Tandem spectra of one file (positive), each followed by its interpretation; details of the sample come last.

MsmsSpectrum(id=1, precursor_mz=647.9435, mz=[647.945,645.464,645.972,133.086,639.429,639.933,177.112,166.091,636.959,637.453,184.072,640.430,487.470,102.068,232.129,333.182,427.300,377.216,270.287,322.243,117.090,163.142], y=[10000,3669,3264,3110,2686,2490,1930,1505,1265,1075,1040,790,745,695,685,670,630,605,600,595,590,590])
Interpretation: By mass alone: 133.086 C6H13O3+. Retention time: 497 s.

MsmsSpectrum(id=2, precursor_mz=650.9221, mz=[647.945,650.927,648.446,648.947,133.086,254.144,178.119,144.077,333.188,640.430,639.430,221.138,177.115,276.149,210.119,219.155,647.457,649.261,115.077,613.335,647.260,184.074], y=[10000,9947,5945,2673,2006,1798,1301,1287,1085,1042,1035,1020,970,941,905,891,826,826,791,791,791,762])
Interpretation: By mass alone: 144.077 C5H10N3O2+, 133.086 C6H13O3+. Retention time: 497 s.

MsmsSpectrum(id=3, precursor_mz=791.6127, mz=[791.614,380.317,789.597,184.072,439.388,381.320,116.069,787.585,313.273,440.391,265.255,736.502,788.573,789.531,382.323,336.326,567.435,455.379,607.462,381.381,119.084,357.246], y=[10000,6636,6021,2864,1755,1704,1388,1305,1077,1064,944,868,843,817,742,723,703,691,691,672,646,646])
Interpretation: Unknown. Retention time: 497 s.

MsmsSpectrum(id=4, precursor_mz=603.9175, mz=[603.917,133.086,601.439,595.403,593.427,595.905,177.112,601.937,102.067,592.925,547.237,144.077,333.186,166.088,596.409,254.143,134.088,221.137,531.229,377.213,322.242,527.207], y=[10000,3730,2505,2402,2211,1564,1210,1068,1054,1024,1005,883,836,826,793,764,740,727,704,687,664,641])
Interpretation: By mass alone: 133.086 C6H13O3+. Retention time: 503 s.

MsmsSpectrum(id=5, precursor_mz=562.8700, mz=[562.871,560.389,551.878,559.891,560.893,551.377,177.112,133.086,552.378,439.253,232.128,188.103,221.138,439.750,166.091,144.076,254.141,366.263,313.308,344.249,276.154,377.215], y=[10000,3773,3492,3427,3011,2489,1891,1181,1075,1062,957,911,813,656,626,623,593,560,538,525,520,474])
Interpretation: By mass alone: 144.076 C5H10N3O2+, 133.086 C6H13O3+. Retention time: 507 s.

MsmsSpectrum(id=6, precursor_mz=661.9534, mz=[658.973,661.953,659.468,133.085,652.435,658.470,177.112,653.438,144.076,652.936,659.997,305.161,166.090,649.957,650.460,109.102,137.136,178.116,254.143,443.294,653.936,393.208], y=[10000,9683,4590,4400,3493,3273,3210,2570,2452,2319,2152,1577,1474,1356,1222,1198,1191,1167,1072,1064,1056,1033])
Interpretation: By mass alone: 144.076 C5H10N3O2+. Retention time: 508 s.

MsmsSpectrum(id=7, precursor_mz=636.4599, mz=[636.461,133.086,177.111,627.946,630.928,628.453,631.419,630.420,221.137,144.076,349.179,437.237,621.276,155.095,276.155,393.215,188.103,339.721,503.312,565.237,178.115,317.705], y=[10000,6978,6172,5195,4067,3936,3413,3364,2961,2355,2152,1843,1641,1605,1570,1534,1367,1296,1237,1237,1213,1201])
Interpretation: By mass alone: 144.076 C5H10N3O2+, 133.086 C6H13O3+. Retention time: 511 s.

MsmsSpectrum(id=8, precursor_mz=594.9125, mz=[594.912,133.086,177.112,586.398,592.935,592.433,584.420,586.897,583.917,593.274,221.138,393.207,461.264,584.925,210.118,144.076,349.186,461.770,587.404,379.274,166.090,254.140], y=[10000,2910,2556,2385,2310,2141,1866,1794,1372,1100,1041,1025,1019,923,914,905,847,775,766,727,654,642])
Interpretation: By mass alone: 133.086 C6H13O3+. Retention time: 514 s.

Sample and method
Sample origin: Cyanobacteria
Instrument: maXis
Title: Cyanobacteria Plate 32 33 34
Keywords: cyanobacterial extracts
